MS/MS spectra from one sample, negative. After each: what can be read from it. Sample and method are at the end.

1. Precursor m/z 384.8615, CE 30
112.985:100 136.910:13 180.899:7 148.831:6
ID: Likely inorganic or metal-containing ion. Confidence 0.80. The spectrum may be mixed. Retention time: 31 s.

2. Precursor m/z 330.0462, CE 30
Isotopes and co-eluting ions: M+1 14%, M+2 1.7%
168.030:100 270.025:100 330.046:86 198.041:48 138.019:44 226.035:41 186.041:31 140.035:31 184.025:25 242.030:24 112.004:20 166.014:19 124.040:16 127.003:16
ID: Tentative formulas, best first: C12H12NO10- (100% of fragment height). If right, neutral C12H13NO10, [M-H]-. Under C12H12NO10-: peaks explained: 270.025 C10H8NO8-, 168.030 C7H6NO4-. Precursor loses C2H4O2 to 270.025. Retention time: 32 s.

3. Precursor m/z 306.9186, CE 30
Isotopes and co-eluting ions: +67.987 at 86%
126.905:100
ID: Likely inorganic or metal-containing ion. A better scan would help confirm this. Confidence 0.78. Retention time: 33 s.

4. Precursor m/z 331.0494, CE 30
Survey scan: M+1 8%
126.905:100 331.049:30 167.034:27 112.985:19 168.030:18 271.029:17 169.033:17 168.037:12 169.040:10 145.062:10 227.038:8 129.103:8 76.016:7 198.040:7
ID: Precursor loses C2H4O2 to 271.029. Retention time: 34 s.

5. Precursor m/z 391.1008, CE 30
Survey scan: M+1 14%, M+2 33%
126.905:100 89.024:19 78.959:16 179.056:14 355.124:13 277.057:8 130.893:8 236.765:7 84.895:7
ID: Precursor loses HCl to 355.124. Retention time: 34 s.

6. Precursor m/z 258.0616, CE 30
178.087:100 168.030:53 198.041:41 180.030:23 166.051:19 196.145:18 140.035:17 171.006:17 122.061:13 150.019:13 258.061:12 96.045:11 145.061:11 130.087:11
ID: Composition C10H12NO7-; not identified further. Confidence 0.92. The spectrum may be mixed. Retention time: 35 s.

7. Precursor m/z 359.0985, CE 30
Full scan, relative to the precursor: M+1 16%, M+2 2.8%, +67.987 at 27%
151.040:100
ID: [M+HCOO]- of C14H18O8; a weak lead is COC(=O)c1ccc(OC2OC(CO)C(O)C(O)C2O)cc1 or something close to it. Likely class: Organooxygen compounds. Confidence 0.51. Retention time: 35 s.
Chance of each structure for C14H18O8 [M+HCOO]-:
  0.51 COC(=O)c1ccc(OC2OC(CO)C(O)C(O)C2O)cc1
  0.03 COC(=O)c1cccc(OC2OC(CO)C(O)C(O)C2O)c1
  0.46 other

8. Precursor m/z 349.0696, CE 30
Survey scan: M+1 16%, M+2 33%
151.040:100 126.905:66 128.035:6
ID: Ion C14H18ClO8-, likely [M+Cl]- of C14H18O8; structure open. Confidence 0.84. Retention time: 36 s.
Chance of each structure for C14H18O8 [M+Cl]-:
  0.49 COC(=O)c1ccc(OC2OC(CO)C(O)C(O)C2O)cc1
  0.05 COC(=O)c1cccc(OC2OC(CO)C(O)C(O)C2O)c1
  0.46 other

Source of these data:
Source: Helicoverpa armigera
MS platform: Thermo Fusion Tribrid Orbitrap
Material: whole larvae
Time: early response (0.5-6 h)
Treatment: artificial diet (control)
Method: negative mode
Medium: artificial diet
Run details: sample source: Early
Dataset: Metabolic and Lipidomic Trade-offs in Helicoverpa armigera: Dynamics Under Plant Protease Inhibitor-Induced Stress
